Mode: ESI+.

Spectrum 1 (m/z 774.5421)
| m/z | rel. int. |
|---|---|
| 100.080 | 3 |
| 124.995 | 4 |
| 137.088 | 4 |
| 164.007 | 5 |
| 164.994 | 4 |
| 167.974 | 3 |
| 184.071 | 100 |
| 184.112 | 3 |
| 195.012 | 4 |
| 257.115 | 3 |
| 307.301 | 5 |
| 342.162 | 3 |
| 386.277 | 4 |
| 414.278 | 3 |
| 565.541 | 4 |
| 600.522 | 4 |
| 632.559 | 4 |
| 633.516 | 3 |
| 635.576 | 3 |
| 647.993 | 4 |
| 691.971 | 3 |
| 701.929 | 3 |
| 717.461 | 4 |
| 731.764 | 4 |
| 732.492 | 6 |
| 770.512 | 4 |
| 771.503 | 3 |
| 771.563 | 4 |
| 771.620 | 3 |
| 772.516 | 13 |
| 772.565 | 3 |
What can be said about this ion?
Best ion formula, uncertain: C45H77NO7P+. A better scan would help confirm this. Eluted at 12.0 min.

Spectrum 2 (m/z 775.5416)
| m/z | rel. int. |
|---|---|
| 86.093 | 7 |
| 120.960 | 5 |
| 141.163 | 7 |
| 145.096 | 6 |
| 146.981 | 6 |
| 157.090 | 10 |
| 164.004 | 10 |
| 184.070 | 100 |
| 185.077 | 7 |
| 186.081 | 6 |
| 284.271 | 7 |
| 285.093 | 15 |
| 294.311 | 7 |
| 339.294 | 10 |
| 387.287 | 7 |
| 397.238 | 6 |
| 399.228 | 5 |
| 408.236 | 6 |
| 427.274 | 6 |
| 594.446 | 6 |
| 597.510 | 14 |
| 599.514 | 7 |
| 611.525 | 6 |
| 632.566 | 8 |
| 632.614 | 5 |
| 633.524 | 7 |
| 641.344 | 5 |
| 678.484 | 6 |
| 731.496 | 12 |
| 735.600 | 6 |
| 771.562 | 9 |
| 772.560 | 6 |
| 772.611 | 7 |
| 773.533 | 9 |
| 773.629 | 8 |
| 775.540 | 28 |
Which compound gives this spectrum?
Best ion formula, uncertain: C45H77NO7P+. The selected precursor is its M+1 isotope peak. Eluted at 12.1 min.

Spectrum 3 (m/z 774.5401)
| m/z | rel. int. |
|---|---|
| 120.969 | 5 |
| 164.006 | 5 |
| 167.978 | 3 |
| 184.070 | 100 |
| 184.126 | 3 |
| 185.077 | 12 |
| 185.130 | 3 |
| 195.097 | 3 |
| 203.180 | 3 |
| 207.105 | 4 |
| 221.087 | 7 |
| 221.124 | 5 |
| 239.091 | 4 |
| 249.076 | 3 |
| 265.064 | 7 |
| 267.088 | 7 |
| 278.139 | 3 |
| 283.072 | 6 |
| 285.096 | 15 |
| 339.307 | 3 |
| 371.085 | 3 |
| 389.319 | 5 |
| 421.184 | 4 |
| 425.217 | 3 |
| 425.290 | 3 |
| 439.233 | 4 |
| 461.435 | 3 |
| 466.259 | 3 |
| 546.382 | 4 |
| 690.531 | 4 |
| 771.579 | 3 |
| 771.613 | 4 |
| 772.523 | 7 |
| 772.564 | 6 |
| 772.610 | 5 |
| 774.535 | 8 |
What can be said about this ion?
Best ion formula, uncertain: C45H77NO7P+. A better scan would help confirm this. Eluted at 12.1 min.

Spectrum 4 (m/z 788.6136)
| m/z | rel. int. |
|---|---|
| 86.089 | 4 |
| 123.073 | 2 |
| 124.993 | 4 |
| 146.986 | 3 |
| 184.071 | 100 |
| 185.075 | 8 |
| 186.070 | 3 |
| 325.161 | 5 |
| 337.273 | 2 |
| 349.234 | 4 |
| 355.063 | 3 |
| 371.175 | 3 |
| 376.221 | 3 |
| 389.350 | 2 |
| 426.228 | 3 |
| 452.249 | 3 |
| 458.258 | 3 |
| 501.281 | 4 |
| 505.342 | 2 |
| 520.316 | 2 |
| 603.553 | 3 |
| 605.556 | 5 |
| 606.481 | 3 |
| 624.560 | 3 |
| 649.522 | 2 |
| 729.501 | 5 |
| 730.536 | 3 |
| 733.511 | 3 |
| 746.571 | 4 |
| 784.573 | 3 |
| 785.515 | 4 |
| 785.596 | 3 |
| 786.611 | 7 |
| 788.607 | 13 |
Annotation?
Best ion formula, uncertain: C44H87NO8P+. Eluted at 12.3 min.

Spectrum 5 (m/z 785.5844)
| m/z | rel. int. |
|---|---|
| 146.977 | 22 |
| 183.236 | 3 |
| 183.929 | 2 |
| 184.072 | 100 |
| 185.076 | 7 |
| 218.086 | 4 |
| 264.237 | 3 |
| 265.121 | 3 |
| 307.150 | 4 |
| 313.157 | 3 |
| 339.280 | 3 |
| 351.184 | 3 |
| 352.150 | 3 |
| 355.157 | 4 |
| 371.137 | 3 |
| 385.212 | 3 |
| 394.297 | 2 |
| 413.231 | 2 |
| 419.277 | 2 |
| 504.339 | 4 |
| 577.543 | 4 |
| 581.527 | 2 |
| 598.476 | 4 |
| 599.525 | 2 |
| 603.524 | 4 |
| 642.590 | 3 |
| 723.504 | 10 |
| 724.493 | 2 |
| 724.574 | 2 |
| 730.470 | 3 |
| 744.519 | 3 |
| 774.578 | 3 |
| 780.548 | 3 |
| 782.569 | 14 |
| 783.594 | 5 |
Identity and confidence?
Probably PC 36:3, C44H82NO8P, as [M+H]+. The selected precursor is its M+1 isotope peak. (p = 0.79). Eluted at 12.3 min.

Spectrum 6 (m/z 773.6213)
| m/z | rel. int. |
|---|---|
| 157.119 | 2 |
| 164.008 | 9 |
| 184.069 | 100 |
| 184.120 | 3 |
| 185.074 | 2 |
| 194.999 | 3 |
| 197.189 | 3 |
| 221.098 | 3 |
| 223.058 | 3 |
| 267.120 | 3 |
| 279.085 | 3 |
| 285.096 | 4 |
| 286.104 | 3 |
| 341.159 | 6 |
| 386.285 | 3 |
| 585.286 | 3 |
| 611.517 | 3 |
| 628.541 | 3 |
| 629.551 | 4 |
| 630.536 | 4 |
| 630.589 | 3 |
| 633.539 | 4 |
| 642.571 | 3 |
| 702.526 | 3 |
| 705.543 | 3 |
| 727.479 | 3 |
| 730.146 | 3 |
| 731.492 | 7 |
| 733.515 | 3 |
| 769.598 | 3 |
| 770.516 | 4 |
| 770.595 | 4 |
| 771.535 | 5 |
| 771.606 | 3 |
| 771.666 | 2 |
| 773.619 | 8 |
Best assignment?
Best ion formula, uncertain: C43H86N2O7P+. A better scan would help confirm this. Eluted at 12.4 min.

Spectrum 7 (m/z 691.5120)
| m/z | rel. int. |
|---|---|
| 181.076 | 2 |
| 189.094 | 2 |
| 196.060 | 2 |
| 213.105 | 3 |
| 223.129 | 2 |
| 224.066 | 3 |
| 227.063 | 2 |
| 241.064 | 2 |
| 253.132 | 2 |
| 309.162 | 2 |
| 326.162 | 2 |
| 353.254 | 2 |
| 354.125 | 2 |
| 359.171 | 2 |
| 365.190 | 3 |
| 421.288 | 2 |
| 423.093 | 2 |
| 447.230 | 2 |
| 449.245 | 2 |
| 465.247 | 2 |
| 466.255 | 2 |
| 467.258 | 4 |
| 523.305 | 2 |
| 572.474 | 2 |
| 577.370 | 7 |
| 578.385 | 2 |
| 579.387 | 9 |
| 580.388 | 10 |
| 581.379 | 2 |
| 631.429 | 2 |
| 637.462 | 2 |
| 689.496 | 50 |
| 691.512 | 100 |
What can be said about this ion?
Best ion formula, uncertain: C39H72NaO8+. Another ion of the same compound would help confirm this. Eluted at 12.5 min.

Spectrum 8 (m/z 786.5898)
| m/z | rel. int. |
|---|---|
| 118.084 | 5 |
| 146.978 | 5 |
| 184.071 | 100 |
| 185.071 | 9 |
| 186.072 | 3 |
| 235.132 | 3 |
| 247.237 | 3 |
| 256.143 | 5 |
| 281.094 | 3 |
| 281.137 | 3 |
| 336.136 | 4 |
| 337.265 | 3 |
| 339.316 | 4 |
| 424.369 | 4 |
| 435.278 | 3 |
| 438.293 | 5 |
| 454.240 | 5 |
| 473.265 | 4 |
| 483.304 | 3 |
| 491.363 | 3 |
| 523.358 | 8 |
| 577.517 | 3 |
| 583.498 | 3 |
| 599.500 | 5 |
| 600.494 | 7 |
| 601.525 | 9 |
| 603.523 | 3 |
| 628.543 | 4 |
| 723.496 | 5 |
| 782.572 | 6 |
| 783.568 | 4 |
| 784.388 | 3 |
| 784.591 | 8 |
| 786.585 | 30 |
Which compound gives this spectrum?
Best ion formula, uncertain: C44H83NO8P+. The selected precursor is its M+2 isotope peak. Eluted at 12.5 min.

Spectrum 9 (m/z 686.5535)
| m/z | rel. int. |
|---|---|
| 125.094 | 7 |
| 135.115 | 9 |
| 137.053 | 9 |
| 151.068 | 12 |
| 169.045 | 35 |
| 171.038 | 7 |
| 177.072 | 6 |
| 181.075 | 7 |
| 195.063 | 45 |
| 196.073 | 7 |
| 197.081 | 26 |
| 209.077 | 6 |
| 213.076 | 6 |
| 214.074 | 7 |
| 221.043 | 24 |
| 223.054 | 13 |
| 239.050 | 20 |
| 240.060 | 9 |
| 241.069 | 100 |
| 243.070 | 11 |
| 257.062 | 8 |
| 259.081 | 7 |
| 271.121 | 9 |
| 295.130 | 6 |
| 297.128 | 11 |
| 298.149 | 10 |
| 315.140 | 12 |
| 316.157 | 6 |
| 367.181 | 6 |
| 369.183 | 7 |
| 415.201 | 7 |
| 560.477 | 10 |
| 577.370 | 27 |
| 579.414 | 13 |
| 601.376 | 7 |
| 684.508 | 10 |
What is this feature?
Best ion formula, uncertain: C39H76NO8+. (p = 0.59). Eluted at 12.5 min.
Peak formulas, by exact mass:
  m/z 125.094 C8H13O+
  m/z 195.063 C10H11O4+
  m/z 197.081 C10H13O4+
  m/z 213.076 C10H13O5+
  m/z 221.043 C11H9O5+
  m/z 241.069 C11H13O6+
  m/z 259.081 C11H15O7+
  m/z 298.149 C11H24NO8+

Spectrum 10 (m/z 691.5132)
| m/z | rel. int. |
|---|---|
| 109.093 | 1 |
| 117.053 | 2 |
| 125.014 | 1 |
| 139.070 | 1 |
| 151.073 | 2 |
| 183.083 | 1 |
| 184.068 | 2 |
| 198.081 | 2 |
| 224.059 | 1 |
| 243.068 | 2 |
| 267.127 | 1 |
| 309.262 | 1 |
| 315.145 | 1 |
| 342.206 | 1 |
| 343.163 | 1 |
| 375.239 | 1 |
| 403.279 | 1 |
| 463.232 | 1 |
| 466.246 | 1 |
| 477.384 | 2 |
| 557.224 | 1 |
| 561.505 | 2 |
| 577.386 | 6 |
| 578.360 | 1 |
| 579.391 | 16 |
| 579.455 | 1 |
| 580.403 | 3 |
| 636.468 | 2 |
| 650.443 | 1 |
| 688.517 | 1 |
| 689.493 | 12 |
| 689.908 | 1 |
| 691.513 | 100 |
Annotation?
Best ion formula, uncertain: C39H72NaO8+. Another ion of the same compound would help confirm this. Eluted at 12.5 min.

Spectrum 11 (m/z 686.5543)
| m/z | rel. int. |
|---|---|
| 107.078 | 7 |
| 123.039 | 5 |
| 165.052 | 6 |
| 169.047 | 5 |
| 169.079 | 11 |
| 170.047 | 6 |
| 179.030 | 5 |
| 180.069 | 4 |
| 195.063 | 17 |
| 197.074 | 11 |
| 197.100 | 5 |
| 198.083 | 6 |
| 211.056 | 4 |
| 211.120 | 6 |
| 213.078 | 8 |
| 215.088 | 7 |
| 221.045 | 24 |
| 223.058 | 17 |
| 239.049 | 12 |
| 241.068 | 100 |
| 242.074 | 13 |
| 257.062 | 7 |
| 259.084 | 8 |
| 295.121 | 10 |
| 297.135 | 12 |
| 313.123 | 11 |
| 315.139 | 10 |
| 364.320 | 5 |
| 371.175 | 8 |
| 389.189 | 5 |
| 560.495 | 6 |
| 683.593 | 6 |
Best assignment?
Best ion formula, uncertain: C39H76NO8+. A better scan would help confirm this. (p = 0.68). Eluted at 12.6 min.
Peak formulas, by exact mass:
  m/z 197.100 C7H17O6+
  m/z 221.045 C11H9O5+
  m/z 223.058 C11H11O5+
  m/z 241.068 C11H13O6+
  m/z 364.320 C23H42NO2+

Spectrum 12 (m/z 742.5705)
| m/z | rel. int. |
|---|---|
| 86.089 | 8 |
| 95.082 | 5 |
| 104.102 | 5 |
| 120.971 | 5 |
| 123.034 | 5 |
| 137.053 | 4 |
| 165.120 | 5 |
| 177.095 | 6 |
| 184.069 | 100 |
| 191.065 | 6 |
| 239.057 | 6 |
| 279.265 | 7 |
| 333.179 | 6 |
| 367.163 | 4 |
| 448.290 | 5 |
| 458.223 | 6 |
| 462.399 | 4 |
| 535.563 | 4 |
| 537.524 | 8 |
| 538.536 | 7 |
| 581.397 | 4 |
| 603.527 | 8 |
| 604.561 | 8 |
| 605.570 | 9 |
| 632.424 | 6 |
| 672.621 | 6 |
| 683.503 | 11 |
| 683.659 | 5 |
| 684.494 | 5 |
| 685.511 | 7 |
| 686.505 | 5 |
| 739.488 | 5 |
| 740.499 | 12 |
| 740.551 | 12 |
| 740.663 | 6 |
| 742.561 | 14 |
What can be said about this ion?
Best ion formula, uncertain: C42H81NO7P+. A better scan would help confirm this. Eluted at 12.6 min.

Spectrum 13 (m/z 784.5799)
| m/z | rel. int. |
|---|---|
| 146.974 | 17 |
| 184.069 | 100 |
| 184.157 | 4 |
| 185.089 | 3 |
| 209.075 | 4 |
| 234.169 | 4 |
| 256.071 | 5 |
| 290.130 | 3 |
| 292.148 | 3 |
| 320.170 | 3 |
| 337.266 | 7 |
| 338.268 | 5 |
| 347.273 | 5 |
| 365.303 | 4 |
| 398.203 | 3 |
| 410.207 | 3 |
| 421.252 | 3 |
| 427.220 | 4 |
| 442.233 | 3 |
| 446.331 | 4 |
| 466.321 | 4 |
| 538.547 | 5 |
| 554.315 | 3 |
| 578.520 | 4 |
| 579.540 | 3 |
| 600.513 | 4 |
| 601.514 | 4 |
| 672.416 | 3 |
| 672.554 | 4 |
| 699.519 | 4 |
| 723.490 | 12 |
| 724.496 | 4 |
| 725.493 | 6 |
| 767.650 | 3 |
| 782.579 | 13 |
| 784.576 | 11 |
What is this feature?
Best ion formula, uncertain: C44H83NO8P+. Eluted at 12.7 min.

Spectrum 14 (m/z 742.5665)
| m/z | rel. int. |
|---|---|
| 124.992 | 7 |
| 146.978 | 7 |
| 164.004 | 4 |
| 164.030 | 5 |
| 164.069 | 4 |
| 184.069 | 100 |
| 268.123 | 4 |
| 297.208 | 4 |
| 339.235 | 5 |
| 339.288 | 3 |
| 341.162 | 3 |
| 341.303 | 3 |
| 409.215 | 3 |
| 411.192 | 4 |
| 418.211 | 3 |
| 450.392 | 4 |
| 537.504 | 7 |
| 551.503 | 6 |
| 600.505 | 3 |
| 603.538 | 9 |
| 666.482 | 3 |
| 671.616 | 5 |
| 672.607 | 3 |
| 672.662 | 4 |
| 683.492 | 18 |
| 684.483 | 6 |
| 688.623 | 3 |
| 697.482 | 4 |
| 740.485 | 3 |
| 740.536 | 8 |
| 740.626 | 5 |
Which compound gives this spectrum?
Composition C42H81NO7P+; not identified further. A better scan would help confirm this. Eluted at 12.8 min.

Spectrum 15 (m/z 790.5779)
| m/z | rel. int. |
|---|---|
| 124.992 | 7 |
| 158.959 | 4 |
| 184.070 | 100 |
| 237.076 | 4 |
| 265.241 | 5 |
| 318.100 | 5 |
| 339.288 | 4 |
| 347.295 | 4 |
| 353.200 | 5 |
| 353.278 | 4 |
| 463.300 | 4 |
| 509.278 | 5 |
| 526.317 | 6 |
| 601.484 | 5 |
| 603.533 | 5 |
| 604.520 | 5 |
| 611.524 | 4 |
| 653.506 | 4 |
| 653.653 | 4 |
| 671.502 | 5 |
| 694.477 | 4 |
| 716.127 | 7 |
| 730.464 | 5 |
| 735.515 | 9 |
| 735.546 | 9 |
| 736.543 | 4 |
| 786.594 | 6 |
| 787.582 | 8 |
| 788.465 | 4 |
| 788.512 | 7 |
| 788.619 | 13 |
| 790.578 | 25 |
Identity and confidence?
Composition C46H81NO7P+; not identified further. A better scan would help confirm this. Eluted at 12.8 min.

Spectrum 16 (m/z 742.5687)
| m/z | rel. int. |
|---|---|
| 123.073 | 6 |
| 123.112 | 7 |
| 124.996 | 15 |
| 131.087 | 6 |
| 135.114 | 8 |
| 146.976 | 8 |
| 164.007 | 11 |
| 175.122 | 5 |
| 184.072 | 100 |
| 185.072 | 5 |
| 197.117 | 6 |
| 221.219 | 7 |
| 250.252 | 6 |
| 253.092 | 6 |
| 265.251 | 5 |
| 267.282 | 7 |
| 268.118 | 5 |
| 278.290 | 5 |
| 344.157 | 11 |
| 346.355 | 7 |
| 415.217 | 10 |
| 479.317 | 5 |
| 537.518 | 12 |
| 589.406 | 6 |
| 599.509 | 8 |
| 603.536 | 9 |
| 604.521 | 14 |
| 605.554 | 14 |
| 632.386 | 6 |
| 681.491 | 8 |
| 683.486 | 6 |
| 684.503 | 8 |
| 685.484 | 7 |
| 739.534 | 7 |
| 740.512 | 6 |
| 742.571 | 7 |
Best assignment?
Ion C42H81NO7P+, likely [M+H]+ of C42H80NO7P; structure open. Likely class: Glycerophospholipids. (p = 0.75). Eluted at 12.8 min.
Peak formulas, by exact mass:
  m/z 197.117 C11H17O3+
  m/z 250.252 C17H32N+
  m/z 265.251 C18H33O+
  m/z 603.536 C39H71O4+
  m/z 605.554 C39H73O4+
  m/z 742.571 C42H81NO7P+ (precursor)

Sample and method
Sample origin: Homo sapiens
Mass spectrometer: maXis
Method: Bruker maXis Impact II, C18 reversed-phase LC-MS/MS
Extract: ethyl acetate and methanol
Clinical group: cystic fibrosis
Material: sputum
Dataset: Longitudinal CF Sputum Samples
